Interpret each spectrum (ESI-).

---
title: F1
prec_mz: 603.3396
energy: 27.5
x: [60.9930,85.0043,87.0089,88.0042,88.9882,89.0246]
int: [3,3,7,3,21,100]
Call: Low-mass fragments fit 89.0246 C3H5O3-, 87.0089 C3H3O3-.

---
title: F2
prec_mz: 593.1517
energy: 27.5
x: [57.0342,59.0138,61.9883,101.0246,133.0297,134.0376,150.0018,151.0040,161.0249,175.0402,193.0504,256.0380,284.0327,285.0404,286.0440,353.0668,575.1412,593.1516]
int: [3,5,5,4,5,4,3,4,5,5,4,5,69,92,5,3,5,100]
assignment: [null,"C2H3O2-",null,null,"C8H5O2-",null,null,null,"C9H5O3-","C10H7O3-","C10H9O4-",null,"C15H8O6-•","C15H9O6-",null,null,"C27H27O14- loss of H2O","C27H29O15- precursor"]
Call: Tentatively Veronicastroside, CC1OC(OC2C(Oc3cc(O)c4c(=O)cc(-c5ccc(O)c(O)c5)oc4c3)OC(CO)C(O)C2O)C(O)C(O)C1O or a related isomer (C27H30O15, [M-H]-).
Chance of each structure for C27H30O15 [M-H]-: Veronicastroside, CC1OC(OC2C(Oc3cc(O)c4c(=O)cc(-c5ccc(O)c(O)c5)oc4c3)OC(CO)C(O)C2O)C(O)C(O)C1O 56% | something else 44%

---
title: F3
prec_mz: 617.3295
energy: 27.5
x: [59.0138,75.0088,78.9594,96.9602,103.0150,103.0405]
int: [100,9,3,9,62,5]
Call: Low-mass fragments fit 103.0405 C4H7O3-, 75.0088 C2H3O3-, 59.0138 C2H3O2-.

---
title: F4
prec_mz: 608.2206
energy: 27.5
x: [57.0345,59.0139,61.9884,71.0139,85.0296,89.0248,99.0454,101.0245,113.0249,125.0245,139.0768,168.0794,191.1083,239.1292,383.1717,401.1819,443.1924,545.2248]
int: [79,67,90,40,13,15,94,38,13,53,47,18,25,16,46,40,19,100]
assignment: ["C3H5O-","C2H3O2-",null,"C3H3O2-","C4H5O2-","C3H5O3-","C5H7O2-","C4H5O3-","C5H5O3-","C6H5O3-","C8H11O2-","C9H12O3-•","C12H15O2-","C13H19O4-","C19H27O8-","C19H29O9-","C21H31O10-",null]
Call: The ion is C25H38NO16-.

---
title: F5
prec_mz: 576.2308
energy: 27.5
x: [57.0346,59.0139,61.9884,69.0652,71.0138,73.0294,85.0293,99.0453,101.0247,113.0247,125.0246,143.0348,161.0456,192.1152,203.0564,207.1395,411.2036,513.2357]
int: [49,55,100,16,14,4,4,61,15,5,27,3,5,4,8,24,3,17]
assignment: ["C3H5O-","C2H3O2-",null,null,"C3H3O2-",null,"C4H5O2-","C5H7O2-","C4H5O3-","C5H5O3-","C6H5O3-",null,"C6H9O5-",null,"C8H11O6-","C13H19O2-",null,null]
Call: Best ion formula, uncertain: C25H38NO14-.

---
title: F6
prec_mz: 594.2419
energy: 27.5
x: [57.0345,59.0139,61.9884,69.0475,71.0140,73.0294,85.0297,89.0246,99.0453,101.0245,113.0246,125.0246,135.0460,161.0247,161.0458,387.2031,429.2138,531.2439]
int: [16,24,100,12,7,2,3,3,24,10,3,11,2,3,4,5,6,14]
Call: Low-mass fragments fit 125.0246 C6H5O3-, 101.0245 C4H5O3-, 99.0453 C5H7O2-, 71.0140 C3H3O2-, 59.0139 C2H3O2-, 57.0345 C3H5O-. Formula candidates: C25H40NO15-, score 0.44.

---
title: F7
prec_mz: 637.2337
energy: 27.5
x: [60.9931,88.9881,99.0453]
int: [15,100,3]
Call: Formula candidates: C27H41O17-, score 0.40.

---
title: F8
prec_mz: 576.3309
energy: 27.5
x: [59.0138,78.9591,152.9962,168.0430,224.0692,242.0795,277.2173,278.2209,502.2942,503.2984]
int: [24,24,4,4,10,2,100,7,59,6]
assignment: ["C2H3O2-","O3P-",null,null,"C7H15NO5P-",null,"C18H29O2-",null,"C25H45NO7P- loss of C3H6O2",null]
Call: C28H51NO9P-; most likely C26H48NO7P as [M+CH3COO]-. No structure assigned.

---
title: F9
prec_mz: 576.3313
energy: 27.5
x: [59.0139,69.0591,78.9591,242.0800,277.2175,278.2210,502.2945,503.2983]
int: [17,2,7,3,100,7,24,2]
assignment: ["C2H3O2-",null,"O3P-",null,"C18H29O2-",null,"C25H45NO7P- loss of C3H6O2",null]
Call: C28H51NO9P-; most likely C26H48NO7P as [M+CH3COO]-. No structure assigned.

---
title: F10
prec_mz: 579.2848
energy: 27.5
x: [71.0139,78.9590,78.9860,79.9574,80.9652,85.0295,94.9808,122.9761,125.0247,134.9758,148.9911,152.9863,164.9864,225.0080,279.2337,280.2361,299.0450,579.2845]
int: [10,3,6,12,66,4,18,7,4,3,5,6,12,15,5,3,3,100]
assignment: ["C3H3O2-",null,"CH3O2S-",null,"HO3S-","C4H5O2-","CH3O3S-","C2H3O4S-","C6H5O3-","C3H3O4S-","C4H5O4S-","C3H5O5S-","C4H5O5S-","C6H9O7S-","C18H31O2-",null,"C9H15O9S-","C27H47O11S- precursor"]
Call: Likely the lipid SQMG 18:2 (C27H48O11S, [M-H]-).

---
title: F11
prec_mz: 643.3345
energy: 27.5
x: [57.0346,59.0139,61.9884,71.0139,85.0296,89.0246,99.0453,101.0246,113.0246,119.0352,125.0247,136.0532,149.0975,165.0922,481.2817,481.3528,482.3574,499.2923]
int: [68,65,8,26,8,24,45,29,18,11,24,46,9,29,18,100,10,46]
assignment: ["C3H5O-","C2H3O2-",null,"C3H3O2-","C4H5O2-","C3H5O3-","C5H7O2-","C4H5O3-","C5H5O3-","C4H7O4-","C6H5O3-","C8H8O2-•","C10H13O-","C10H13O2-","C26H41O8-",null,null,"C26H43O9-"]
Call: C32H51O13-; most likely C32H52O13 as [M-H]-. No structure assigned.

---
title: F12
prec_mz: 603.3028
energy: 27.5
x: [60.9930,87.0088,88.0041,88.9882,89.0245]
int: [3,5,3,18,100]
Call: Low-mass fragments fit 89.0245 C3H5O3-, 87.0088 C3H3O3-.

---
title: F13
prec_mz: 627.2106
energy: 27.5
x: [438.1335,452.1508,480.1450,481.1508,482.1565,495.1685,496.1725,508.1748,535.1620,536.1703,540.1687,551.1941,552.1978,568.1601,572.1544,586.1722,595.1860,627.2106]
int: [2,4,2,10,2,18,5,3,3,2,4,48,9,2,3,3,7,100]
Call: Losses from the precursor: CH4O to 595.1860, C5H8O4 to 495.1685.

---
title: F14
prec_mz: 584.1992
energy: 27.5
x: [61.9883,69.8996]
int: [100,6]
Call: Formula candidates: C26H34NO14-, score 0.71.

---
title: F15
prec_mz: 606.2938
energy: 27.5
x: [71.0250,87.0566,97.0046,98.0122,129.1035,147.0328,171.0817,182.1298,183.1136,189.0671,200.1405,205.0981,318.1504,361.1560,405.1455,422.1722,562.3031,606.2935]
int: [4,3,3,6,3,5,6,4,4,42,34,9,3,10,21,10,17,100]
assignment: ["C2H3N2O-","C3H7N2O-","C3HN2O2-","C3H2N2O2-•","C6H13N2O-","C8H5NO2-•","C12H11O-","C9H16N3O-","C9H15N2O2-","C10H9N2O2-","C9H18N3O2-","C11H13N2O2-","C21H20NO2-","C22H21N2O3-",null,"C23H24N3O5-","C31H40N5O5- loss of CO2","C32H40N5O7- precursor"]
Call: Best ion formula, uncertain: C32H40N5O7-.

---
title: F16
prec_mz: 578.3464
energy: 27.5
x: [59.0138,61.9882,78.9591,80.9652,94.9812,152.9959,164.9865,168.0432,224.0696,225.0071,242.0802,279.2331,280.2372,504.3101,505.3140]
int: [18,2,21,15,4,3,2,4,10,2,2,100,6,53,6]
assignment: ["C2H3O2-",null,"O3P-",null,null,null,null,"C4H11NO4P-","C7H15NO5P-",null,null,"C18H31O2-",null,"C25H47NO7P- loss of C3H6O2",null]
Call: Tentatively the lipid LPC 18:2 (C26H50NO7P, [M+CH3COO]-).

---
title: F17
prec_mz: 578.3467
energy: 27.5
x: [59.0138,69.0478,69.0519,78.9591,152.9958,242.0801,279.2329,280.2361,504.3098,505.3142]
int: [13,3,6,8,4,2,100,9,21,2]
assignment: ["C2H3O2-",null,null,"O3P-",null,null,"C18H31O2-",null,"C25H47NO7P- loss of C3H6O2",null]
Call: Likely the lipid LPC 18:2 (C26H50NO7P, [M+CH3COO]-).

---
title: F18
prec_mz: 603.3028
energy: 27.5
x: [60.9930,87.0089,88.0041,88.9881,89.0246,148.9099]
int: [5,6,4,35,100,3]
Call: Low-mass fragments fit 89.0246 C3H5O3-, 87.0089 C3H3O3-.

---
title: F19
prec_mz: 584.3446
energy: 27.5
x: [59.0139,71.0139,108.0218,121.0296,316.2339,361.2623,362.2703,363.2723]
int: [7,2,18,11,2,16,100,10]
assignment: ["C2H3O2-",null,"C6H4O2-•","C7H5O2-",null,"C22H35NO3-•","C22H36NO3-",null]
Call: C30H50NO10-; most likely C28H47NO8 as [M+CH3COO]-. No structure assigned.

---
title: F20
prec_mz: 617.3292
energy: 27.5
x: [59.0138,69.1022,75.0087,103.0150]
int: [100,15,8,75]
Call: Formula candidates: C29H49N2O12-, score 0.77. Assuming C29H49N2O12-: main product ions: 103.0150 C2H3N2O3-, 75.0087 C2H3O3-, 59.0138 C2H3O2-.

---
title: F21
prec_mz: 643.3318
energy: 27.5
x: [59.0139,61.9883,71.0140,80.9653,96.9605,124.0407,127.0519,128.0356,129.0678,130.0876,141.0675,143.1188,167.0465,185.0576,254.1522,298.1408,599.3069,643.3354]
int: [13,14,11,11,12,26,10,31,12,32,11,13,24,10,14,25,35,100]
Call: Low-mass fragments fit 143.1188 C7H15N2O-, 141.0675 C6H9N2O2-, 130.0876 C6H12NO2-, 129.0678 C5H9N2O2-, 128.0356 C5H6NO3-, 127.0519 C5H7N2O2-, 124.0407 C6H6NO2-, 71.0140 C3H3O2-, 59.0139 C2H3O2-.

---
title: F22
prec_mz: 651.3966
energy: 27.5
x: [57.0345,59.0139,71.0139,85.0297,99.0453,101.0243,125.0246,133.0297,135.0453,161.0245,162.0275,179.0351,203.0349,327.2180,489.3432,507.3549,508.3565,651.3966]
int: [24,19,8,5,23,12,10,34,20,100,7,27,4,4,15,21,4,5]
assignment: ["C3H5O-","C2H3O2-","C3H3O2-","C4H5O2-","C5H7O2-","C4H5O3-","C6H5O3-","C8H5O2-","C8H7O2-","C9H5O3-",null,"C9H7O4-","C11H7O4-","C18H31O5-","C26H49O8-","C26H51O9-",null,"C32H59O13- precursor"]
Call: Best ion formula, uncertain: C32H59O13-.

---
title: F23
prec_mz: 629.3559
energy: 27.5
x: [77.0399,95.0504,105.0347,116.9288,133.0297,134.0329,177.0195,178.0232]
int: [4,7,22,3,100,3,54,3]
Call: Low-mass fragments fit 95.0504 C6H7O-. Formula candidates: C32H53O12-, score 0.20.

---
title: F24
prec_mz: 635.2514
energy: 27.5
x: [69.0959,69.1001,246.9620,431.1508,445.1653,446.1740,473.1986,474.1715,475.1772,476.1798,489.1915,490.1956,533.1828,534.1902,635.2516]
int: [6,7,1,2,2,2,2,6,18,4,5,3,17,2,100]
assignment: [null,null,null,"C26H23O6-",null,"C25H24N3O5-",null,"C31H24NO4-",null,null,null,null,"C31H25N4O5-",null,"C36H35N4O7- precursor"]
Call: Best ion formula, uncertain: C36H35N4O7-.

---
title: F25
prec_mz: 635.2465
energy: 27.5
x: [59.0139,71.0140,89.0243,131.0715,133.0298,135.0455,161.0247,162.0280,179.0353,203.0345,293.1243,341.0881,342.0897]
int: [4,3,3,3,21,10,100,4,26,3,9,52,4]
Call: Formula candidates: C30H39N2O13-, score 0.19.
